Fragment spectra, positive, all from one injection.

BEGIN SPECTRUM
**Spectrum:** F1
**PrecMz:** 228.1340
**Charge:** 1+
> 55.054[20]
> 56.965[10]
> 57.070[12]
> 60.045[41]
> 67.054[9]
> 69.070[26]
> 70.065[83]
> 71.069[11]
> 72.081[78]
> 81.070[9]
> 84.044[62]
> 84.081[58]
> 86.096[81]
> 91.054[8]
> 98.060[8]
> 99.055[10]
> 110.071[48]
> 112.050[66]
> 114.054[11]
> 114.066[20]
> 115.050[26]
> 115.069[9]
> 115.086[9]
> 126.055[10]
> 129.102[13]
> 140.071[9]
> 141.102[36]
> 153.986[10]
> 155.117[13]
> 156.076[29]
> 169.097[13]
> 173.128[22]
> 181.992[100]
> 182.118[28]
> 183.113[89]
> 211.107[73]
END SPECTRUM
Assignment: Composition C10H18N3O3+; not identified further. Class: Carboxylic acids and derivatives. Estimated probability 0.99. It comes off at 98 s.
Peaks: 211.107 C10H15N2O3+ loss of NH3 | 183.113 C9H15N2O2+ loss of CH3NO | 173.128 C8H17N2O2+ loss of C2HNO | 169.097 C8H13N2O2+ loss of C2H5NO | 156.076 C6H10N3O2+ loss of C4H8O | 155.117 C8H15N2O+ loss of C2H3NO2 | 141.102 C7H13N2O+ loss of C3H5NO2 | 140.071 C7H10NO2+ loss of C3H8N2O | 129.102 C6H13N2O+ loss of C4H5NO2 | 126.055 C6H8NO2+ | 115.086 C5H11N2O+ | 115.050 C4H7N2O2+ | 114.066 C4H8N3O+ | 112.050 C4H6N3O+ | 110.071 C5H8N3+ | 99.055 C4H7N2O+ | 98.060 C5H8NO+ | 91.054 C7H7+ | 86.096 C5H12N+ | 84.081 C5H10N+ | 84.044 C4H6NO+ | 81.070 C6H9+ | 72.081 C4H10N+ | 70.065 C4H8N+ | 69.070 C5H9+ | 67.054 C5H7+ | 60.045 C2H6NO+ | 57.070 C4H9+ | 55.054 C4H7+
Chance of each structure for C10H17N3O3 [M+H]+: Cordycedipeptide A, CCC(C)C1NC(=O)C(CC(N)=O)NC1=O: 0.10 | CC(C)C1NC(=O)C(CCC(N)=O)NC1=O (in silico): 0.09 | CC(C)CC1NC(=O)C(CC(N)=O)NC1=O: 0.07 | something else: 0.74

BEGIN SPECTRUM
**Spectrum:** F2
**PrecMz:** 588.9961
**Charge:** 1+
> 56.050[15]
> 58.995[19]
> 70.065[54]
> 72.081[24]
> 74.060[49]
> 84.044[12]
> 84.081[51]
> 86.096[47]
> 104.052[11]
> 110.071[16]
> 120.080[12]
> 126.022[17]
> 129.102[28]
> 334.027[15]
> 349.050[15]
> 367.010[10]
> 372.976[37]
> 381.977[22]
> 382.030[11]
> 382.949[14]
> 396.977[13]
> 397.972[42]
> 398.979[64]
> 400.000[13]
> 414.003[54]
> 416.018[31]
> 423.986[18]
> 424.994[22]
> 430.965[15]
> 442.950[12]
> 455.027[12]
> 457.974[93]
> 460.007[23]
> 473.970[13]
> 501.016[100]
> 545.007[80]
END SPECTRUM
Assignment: Mass differences fit CO2 to 545.007. Fragments with one fitting formula: 129.102 C6H13N2O+, 120.080 C8H10N+, 110.071 C5H8N3+, 86.096 C5H12N+, 84.081 C5H10N+, 84.044 C4H6NO+, 74.060 C3H8NO+, 72.081 C4H10N+, 70.065 C4H8N+, 56.050 C3H6N+. No confident formula. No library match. It comes off at 155 s.

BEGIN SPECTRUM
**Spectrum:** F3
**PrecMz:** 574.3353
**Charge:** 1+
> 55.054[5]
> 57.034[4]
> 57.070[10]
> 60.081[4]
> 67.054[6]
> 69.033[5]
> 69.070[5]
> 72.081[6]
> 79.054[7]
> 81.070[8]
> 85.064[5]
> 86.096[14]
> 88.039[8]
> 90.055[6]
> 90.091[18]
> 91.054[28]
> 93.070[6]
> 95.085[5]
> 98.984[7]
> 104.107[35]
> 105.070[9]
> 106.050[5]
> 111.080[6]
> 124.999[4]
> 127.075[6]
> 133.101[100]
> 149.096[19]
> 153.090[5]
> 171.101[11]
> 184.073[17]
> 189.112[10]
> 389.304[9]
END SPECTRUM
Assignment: Ranked ion formulas (unconfirmed): C32H48NO8+ (score 0.71, explains 97%). If C32H48NO8+: main product ions: 389.304 C25H41O3+, 189.112 C9H17O4+, 171.101 C9H15O3+, 153.090 C9H13O2+, 149.096 C10H13O+, 133.101 C10H13+, 127.075 C7H11O2+, 111.080 C7H11O+, 105.070 C8H9+, 95.085 C7H11+, 93.070 C7H9+, 91.054 C7H7+, 85.064 C5H9O+, 81.070 C6H9+, 79.054 C6H7+, 69.070 C5H9+, 69.033 C4H5O+, 67.054 C5H7+, 57.070 C4H9+, 57.034 C3H5O+, 55.054 C4H7+. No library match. It comes off at 192 s.

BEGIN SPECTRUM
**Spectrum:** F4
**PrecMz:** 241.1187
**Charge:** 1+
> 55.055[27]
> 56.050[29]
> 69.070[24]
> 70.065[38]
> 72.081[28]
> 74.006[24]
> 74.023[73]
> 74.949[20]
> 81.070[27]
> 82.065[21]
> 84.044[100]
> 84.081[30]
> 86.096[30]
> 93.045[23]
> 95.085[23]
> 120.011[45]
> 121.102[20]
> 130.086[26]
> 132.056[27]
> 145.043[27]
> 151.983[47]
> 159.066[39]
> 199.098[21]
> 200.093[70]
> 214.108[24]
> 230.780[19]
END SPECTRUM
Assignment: Mass differences fit HCN to 214.108. Fragments with one fitting formula: 159.066 C8H7N4+, 132.056 C7H6N3+, 130.086 C6H12NO2+, 95.085 C7H11+, 93.045 C5H5N2+, 86.096 C5H12N+, 84.081 C5H10N+, 84.044 C4H6NO+, 82.065 C5H8N+, 81.070 C6H9+, 74.023 C2H4NO2+, 72.081 C4H10N+, 70.065 C4H8N+, 69.070 C5H9+, 56.050 C3H6N+, 55.055 C4H7+. No confident formula. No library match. It comes off at 259 s.

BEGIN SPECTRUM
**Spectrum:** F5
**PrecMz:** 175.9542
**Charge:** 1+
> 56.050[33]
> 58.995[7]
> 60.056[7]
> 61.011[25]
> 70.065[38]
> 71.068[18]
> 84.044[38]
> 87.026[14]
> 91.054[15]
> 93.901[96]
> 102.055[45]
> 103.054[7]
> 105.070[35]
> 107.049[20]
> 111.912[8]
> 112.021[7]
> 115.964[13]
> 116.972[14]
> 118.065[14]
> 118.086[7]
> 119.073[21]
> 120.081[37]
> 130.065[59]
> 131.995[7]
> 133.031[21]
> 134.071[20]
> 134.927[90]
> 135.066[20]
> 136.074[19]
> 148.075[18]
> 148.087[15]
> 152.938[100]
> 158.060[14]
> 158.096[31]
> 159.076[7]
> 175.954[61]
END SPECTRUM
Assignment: No confident formula. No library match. It comes off at 340 s.

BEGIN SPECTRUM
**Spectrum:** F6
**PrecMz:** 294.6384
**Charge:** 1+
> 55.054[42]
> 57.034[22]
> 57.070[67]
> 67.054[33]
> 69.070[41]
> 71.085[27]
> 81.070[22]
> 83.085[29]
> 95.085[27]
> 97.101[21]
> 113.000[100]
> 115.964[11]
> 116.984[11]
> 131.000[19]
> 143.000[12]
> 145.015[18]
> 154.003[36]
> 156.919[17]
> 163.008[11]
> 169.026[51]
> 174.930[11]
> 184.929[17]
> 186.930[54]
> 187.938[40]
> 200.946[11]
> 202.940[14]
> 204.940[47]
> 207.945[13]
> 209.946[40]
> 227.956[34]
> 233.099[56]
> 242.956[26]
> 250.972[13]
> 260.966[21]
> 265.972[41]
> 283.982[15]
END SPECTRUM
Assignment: Fragments with one fitting formula: 83.085 C6H11+, 81.070 C6H9+, 71.085 C5H11+, 69.070 C5H9+, 67.054 C5H7+, 57.070 C4H9+, 57.034 C3H5O+, 55.054 C4H7+. No confident formula. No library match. It comes off at 346 s.

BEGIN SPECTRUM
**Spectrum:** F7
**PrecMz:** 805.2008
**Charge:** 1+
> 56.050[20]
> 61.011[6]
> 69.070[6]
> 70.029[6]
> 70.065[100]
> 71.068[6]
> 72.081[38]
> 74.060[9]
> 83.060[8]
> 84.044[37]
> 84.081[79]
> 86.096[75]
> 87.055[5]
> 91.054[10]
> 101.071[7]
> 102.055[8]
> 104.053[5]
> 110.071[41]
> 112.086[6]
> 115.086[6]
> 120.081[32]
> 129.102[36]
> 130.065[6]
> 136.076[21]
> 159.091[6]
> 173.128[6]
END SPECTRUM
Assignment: Fragments with one fitting formula: 159.091 C10H11N2+, 136.076 C8H10NO+, 130.065 C9H8N+, 129.102 C6H13N2O+, 120.081 C8H10N+, 115.086 C5H11N2O+, 112.086 C5H10N3+, 110.071 C5H8N3+, 102.055 C4H8NO2+, 101.071 C4H9N2O+, 91.054 C7H7+, 87.055 C3H7N2O+, 86.096 C5H12N+, 84.081 C5H10N+, 84.044 C4H6NO+, 83.060 C4H7N2+, 74.060 C3H8NO+, 72.081 C4H10N+, 70.065 C4H8N+, 70.029 C3H4NO+, 69.070 C5H9+, 56.050 C3H6N+. No confident formula. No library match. It comes off at 361 s.

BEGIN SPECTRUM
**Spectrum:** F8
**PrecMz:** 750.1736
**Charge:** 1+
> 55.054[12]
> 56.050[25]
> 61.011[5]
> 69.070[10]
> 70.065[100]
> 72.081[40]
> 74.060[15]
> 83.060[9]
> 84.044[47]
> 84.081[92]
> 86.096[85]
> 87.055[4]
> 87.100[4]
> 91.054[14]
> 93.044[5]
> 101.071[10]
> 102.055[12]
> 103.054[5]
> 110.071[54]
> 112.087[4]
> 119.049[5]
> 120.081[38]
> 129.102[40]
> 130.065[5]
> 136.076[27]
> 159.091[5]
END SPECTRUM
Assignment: Fragments with one fitting formula: 136.076 C8H10NO+, 129.102 C6H13N2O+, 120.081 C8H10N+, 110.071 C5H8N3+, 103.054 C8H7+, 102.055 C4H8NO2+, 101.071 C4H9N2O+, 93.044 C5H5N2+, 91.054 C7H7+, 86.096 C5H12N+, 84.081 C5H10N+, 84.044 C4H6NO+, 83.060 C4H7N2+, 74.060 C3H8NO+, 72.081 C4H10N+, 70.065 C4H8N+, 69.070 C5H9+, 56.050 C3H6N+, 55.054 C4H7+. No confident formula. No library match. It comes off at 364 s.

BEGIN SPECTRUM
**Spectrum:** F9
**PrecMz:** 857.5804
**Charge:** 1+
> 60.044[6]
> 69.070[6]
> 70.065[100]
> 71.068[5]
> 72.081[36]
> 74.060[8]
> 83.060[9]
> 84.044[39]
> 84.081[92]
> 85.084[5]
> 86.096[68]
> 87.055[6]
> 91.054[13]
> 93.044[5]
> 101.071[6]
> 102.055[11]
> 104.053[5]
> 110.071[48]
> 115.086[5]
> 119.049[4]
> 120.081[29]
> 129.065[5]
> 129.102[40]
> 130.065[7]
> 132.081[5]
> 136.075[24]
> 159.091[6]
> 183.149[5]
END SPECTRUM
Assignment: Fragments with one fitting formula: 159.091 C10H11N2+, 136.075 C8H10NO+, 132.081 C9H10N+, 130.065 C9H8N+, 129.102 C6H13N2O+, 129.065 C5H9N2O2+, 120.081 C8H10N+, 110.071 C5H8N3+, 102.055 C4H8NO2+, 101.071 C4H9N2O+, 91.054 C7H7+, 87.055 C3H7N2O+, 86.096 C5H12N+, 84.081 C5H10N+, 84.044 C4H6NO+, 83.060 C4H7N2+, 74.060 C3H8NO+, 72.081 C4H10N+, 70.065 C4H8N+, 69.070 C5H9+, 60.044 C2H6NO+. No confident formula. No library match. It comes off at 365 s.

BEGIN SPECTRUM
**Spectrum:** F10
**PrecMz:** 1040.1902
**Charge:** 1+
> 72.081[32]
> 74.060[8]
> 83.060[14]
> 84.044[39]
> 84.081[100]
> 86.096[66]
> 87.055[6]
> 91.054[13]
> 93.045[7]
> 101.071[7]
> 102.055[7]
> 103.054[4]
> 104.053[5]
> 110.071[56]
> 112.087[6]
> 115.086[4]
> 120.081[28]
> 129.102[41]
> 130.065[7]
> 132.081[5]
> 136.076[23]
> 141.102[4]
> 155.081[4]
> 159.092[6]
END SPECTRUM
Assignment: Fragments with one fitting formula: 159.092 C10H11N2+, 136.076 C8H10NO+, 132.081 C9H10N+, 130.065 C9H8N+, 129.102 C6H13N2O+, 120.081 C8H10N+, 112.087 C5H10N3+, 110.071 C5H8N3+, 102.055 C4H8NO2+, 101.071 C4H9N2O+, 93.045 C5H5N2+, 91.054 C7H7+, 87.055 C3H7N2O+, 86.096 C5H12N+, 84.081 C5H10N+, 84.044 C4H6NO+, 83.060 C4H7N2+, 74.060 C3H8NO+, 72.081 C4H10N+. No confident formula. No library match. It comes off at 366 s.

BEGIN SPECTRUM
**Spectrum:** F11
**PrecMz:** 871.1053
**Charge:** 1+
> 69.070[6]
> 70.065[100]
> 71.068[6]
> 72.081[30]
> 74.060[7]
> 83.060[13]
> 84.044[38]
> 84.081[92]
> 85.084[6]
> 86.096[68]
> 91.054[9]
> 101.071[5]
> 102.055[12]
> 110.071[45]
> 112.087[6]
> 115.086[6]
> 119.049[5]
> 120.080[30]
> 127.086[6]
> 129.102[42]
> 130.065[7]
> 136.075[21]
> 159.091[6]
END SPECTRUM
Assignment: Fragments with one fitting formula: 159.091 C10H11N2+, 136.075 C8H10NO+, 130.065 C9H8N+, 129.102 C6H13N2O+, 127.086 C6H11N2O+, 120.080 C8H10N+, 115.086 C5H11N2O+, 112.087 C5H10N3+, 110.071 C5H8N3+, 102.055 C4H8NO2+, 101.071 C4H9N2O+, 91.054 C7H7+, 86.096 C5H12N+, 84.081 C5H10N+, 84.044 C4H6NO+, 83.060 C4H7N2+, 74.060 C3H8NO+, 72.081 C4H10N+, 70.065 C4H8N+, 69.070 C5H9+. No confident formula. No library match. It comes off at 367 s.

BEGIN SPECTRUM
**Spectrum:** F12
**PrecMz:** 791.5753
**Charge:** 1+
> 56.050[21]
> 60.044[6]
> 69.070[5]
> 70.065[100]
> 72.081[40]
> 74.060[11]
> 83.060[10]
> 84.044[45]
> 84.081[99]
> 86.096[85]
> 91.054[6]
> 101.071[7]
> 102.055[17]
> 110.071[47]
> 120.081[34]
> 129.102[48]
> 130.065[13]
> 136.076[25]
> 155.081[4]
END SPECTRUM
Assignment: Fragments with one fitting formula: 136.076 C8H10NO+, 130.065 C9H8N+, 129.102 C6H13N2O+, 120.081 C8H10N+, 110.071 C5H8N3+, 102.055 C4H8NO2+, 101.071 C4H9N2O+, 91.054 C7H7+, 86.096 C5H12N+, 84.081 C5H10N+, 84.044 C4H6NO+, 83.060 C4H7N2+, 74.060 C3H8NO+, 72.081 C4H10N+, 70.065 C4H8N+, 60.044 C2H6NO+, 56.050 C3H6N+. No confident formula. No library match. It comes off at 369 s.

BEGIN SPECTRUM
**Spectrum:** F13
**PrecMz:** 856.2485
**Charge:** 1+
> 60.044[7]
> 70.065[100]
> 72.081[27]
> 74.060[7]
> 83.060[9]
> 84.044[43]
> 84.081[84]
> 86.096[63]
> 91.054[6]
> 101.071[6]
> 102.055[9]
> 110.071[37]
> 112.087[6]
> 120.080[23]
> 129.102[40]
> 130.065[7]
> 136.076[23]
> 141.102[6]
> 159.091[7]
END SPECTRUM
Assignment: Fragments with one fitting formula: 159.091 C10H11N2+, 141.102 C7H13N2O+, 136.076 C8H10NO+, 130.065 C9H8N+, 129.102 C6H13N2O+, 120.080 C8H10N+, 112.087 C5H10N3+, 110.071 C5H8N3+, 102.055 C4H8NO2+, 101.071 C4H9N2O+, 91.054 C7H7+, 86.096 C5H12N+, 84.081 C5H10N+, 84.044 C4H6NO+, 83.060 C4H7N2+, 74.060 C3H8NO+, 72.081 C4H10N+, 70.065 C4H8N+, 60.044 C2H6NO+. No confident formula. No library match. It comes off at 370 s.

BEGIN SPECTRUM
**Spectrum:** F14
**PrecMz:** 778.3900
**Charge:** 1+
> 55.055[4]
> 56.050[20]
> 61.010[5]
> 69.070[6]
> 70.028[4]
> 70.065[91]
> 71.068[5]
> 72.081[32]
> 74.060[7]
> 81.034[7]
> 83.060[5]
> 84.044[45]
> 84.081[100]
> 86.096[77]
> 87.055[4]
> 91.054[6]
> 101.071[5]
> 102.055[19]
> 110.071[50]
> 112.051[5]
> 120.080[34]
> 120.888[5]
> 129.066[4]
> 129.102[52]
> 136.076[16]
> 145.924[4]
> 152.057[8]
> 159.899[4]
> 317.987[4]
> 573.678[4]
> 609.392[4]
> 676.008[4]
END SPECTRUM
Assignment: Fragments with one fitting formula: 136.076 C8H10NO+, 129.102 C6H13N2O+, 120.080 C8H10N+, 110.071 C5H8N3+, 102.055 C4H8NO2+, 101.071 C4H9N2O+, 91.054 C7H7+, 86.096 C5H12N+, 84.081 C5H10N+, 84.044 C4H6NO+, 83.060 C4H7N2+, 81.034 C5H5O+, 74.060 C3H8NO+, 72.081 C4H10N+, 70.065 C4H8N+, 69.070 C5H9+, 56.050 C3H6N+. No confident formula. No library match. It comes off at 372 s.

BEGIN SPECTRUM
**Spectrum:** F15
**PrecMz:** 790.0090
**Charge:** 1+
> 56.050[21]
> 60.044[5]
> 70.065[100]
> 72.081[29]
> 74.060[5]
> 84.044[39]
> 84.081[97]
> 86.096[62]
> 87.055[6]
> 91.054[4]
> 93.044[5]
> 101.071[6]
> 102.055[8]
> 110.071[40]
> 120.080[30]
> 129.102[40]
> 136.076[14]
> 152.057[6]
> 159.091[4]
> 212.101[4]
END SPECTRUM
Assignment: Fragments with one fitting formula: 136.076 C8H10NO+, 129.102 C6H13N2O+, 120.080 C8H10N+, 110.071 C5H8N3+, 102.055 C4H8NO2+, 101.071 C4H9N2O+, 87.055 C3H7N2O+, 86.096 C5H12N+, 84.081 C5H10N+, 84.044 C4H6NO+, 74.060 C3H8NO+, 72.081 C4H10N+, 70.065 C4H8N+, 56.050 C3H6N+. No confident formula. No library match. It comes off at 373 s.

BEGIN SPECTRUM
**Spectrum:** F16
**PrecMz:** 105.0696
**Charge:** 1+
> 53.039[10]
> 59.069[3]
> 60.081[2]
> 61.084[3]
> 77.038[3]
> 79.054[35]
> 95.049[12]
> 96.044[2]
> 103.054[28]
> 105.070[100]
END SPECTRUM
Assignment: Composition C8H9+; not identified further. A better scan would help confirm this. Estimated probability 0.92. It comes off at 402 s.
Peaks: 105.070 C8H9+ precursor | 79.054 C6H7+ loss of C2H2 | 77.038 C6H5+ loss of C2H4 | 53.039 C4H5+ loss of C4H4

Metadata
Sample origin: Mus musculus
Acquired on: Q Exactive
Distance from anus: 25 cm
Setting: jejunum
Health: Chagas disease
Method: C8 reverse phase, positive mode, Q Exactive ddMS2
Time: 12 days post infection
Material: small intestine tissue
Treatment: Trypanosoma cruzi infection
Title: Mice GIMap Small-Intestine Positive
